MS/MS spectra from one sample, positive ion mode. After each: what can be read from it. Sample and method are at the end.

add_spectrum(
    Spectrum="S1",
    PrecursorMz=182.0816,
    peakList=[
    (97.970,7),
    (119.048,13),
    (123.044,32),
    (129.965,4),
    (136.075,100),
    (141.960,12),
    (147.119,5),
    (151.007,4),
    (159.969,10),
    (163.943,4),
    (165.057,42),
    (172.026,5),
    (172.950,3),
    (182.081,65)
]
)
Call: [M+H]+ of C9H11NO3, probably Tyrosine, NC(Cc1ccc(O)cc1)C(=O)O. Class: Carboxylic acids and derivatives. This scan alone may not settle the call. Confidence 0.87. tR 0.5 min.
Peak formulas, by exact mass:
m/z 182.081 C9H12NO3+ precursor
m/z 136.075 C8H10NO+ tyrosine immonium
m/z 123.044 C7H7O2+ (C2H5NO lost)
Candidates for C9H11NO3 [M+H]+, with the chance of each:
Tyrosine, NC(Cc1ccc(O)cc1)C(=O)O, p=87%
something else, p=13%

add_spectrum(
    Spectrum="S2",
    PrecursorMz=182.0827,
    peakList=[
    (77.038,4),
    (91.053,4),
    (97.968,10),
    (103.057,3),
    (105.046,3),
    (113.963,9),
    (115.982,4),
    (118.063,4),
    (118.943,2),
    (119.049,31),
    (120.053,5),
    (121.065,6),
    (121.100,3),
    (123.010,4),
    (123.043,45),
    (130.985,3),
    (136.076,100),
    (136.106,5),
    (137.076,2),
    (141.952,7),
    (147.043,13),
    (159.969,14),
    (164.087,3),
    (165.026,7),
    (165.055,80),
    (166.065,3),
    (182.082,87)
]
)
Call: Losses from the precursor: NH3 to 165.055, CH2O2 to 136.076. Low-mass fragments fit 136.076 C8H10NO+, 121.065 C8H9O+. Possible markers: 136.076 (tyrosine immonium). tR 0.6 min.

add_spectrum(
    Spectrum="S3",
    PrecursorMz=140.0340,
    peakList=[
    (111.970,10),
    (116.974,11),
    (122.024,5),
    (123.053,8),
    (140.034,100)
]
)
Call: Best ion formula, uncertain: C6H6NO3+. tR 0.7 min.

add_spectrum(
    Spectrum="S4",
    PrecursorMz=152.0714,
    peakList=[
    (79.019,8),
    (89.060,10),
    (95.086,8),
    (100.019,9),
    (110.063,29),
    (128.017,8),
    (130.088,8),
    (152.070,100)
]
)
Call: Ion C8H10NO2+, likely [M+H]+ of C8H9NO2; structure open. tR 1.8 min.

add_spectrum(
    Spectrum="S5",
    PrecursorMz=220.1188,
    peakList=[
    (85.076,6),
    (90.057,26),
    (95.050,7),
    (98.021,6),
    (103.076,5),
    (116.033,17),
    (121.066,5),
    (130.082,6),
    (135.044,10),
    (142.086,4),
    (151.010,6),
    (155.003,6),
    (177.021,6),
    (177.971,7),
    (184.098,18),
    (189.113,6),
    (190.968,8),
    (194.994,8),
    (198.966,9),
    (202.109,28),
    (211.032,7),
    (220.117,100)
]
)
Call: Best ion formula, uncertain: C9H18NO5+. tR 1.9 min.

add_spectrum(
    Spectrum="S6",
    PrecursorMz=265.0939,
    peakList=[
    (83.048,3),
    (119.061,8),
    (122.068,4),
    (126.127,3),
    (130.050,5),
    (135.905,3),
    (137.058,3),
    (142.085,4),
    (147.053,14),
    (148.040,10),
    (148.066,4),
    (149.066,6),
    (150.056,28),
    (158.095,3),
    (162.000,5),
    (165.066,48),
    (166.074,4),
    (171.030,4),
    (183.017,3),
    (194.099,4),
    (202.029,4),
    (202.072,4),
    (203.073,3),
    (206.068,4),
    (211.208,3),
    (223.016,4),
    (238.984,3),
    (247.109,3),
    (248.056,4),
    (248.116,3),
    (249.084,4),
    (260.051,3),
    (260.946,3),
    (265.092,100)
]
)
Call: Low-mass fragments fit 130.050 C5H8NO3+, 126.127 C8H16N+, 119.061 C7H7N2+. tR 2.1 min.

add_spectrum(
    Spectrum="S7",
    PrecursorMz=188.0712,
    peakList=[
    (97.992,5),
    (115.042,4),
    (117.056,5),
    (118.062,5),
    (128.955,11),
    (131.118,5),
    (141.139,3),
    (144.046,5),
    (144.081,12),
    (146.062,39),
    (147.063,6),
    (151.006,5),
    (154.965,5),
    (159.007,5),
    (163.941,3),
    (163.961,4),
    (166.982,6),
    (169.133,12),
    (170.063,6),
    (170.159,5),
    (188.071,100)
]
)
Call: The ion is C11H10NO2+. tR 2.2 min.

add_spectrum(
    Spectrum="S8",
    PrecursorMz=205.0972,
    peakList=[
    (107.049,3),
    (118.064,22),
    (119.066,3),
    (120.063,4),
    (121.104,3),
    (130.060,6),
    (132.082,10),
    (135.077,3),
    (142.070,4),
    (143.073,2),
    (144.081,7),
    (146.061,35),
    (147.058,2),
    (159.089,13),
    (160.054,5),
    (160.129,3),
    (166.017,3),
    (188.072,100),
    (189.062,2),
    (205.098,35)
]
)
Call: The ion is C11H13N2O2+. This scan alone may not settle the call. tR 2.2 min.

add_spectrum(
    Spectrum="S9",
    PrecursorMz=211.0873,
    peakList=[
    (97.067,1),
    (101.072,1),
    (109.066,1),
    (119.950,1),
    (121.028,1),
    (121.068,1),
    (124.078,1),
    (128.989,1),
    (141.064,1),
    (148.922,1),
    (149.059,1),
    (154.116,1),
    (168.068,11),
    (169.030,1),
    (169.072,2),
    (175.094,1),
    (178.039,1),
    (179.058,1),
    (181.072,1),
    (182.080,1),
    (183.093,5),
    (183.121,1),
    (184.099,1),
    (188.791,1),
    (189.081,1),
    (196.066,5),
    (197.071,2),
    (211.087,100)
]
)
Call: Ion C13H11N2O+, likely [M+H]+ of C13H10N2O; structure open. This scan alone may not settle the call. Confidence 0.85. tR 2.2 min.
Peak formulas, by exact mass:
m/z 211.087 C13H11N2O+ precursor
m/z 183.093 C12H11N2+ (CO lost)
m/z 168.068 C11H8N2+•
Candidates, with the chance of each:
Pyocyanin, C[n+]1c2ccccc2nc2c([O-])cccc21 as [M+H]+, p=30%
C[n+]1c2ccccc2nc2cc(O)ccc21 as [M]+, p=8%
something else, p=62%

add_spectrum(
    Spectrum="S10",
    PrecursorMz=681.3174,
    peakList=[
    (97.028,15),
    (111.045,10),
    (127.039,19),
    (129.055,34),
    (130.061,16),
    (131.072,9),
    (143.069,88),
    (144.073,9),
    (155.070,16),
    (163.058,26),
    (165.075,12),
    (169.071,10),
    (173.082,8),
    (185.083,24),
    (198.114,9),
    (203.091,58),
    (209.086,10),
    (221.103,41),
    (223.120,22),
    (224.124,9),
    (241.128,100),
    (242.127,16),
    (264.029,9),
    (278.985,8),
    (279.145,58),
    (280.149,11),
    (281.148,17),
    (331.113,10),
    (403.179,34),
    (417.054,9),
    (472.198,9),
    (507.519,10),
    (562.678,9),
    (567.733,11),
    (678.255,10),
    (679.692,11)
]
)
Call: Low-mass fragments fit 129.055 C6H9O3+, 127.039 C6H7O3+, 97.028 C5H5O2+. tR 2.3 min.

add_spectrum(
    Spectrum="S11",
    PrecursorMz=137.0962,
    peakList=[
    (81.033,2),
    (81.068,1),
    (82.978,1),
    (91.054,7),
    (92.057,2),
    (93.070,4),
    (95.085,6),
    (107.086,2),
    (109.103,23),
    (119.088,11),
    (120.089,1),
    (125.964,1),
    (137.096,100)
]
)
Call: The ion is C9H13O+. This scan alone may not settle the call. tR 2.3 min.

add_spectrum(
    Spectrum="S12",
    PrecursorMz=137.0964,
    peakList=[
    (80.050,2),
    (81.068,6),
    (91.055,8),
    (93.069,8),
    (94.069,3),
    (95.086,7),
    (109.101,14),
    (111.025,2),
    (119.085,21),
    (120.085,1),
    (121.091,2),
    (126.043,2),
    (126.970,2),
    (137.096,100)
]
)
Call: The ion is C9H13O+. This scan alone may not settle the call. Confidence 0.98. tR 2.3 min.
Peak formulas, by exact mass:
m/z 137.096 C9H13O+ precursor
m/z 119.085 C9H11+ (H2O lost)
m/z 109.101 C8H13+ (CO lost)
m/z 95.086 C7H11+ (C2H2O lost)
m/z 91.055 C7H7+ (C2H6O lost)

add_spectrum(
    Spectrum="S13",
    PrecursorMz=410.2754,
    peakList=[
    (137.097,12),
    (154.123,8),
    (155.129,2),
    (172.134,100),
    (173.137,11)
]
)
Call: Low-mass fragments fit 172.134 C9H18NO2+. Tentative formulas, best first: C19H40NO8+ (score 0.47, explains 45%). tR 2.3 min.

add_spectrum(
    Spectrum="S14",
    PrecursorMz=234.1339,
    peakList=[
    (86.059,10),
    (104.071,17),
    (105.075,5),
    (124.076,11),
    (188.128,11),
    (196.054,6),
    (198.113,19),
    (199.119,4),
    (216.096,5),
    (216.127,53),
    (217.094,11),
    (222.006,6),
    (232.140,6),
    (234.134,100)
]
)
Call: Ion C10H20NO5+, likely [M+H]+ of C10H19NO5; structure open. tR 2.3 min.

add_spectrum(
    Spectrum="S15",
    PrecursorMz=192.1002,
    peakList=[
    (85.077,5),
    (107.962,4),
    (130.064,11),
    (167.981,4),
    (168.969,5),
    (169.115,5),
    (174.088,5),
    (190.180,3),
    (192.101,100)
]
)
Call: Best ion formula, uncertain: C9H15NNaO2+. Another ion of the same compound would help confirm this. tR 2.4 min.

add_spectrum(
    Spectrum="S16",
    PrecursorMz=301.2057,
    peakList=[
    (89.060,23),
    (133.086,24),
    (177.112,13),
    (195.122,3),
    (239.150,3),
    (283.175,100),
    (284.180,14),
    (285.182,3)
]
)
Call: Low-mass fragments fit 89.060 C4H9O2+. Possible markers: 89.060 (polyethylene glycol unit). tR 2.4 min.

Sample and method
Sample origin: Homo sapiens
MS platform: maXis impact HD
Preparation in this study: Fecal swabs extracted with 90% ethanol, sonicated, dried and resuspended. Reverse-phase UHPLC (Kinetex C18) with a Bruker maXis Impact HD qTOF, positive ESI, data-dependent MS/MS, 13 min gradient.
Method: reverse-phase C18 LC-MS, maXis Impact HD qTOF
Material: stool (fecal swab)
Extract: 90% ethanol-water
Dataset: American Gut Phase 1 - Metabolomics
Keywords: human, stool, fecal, metabolome
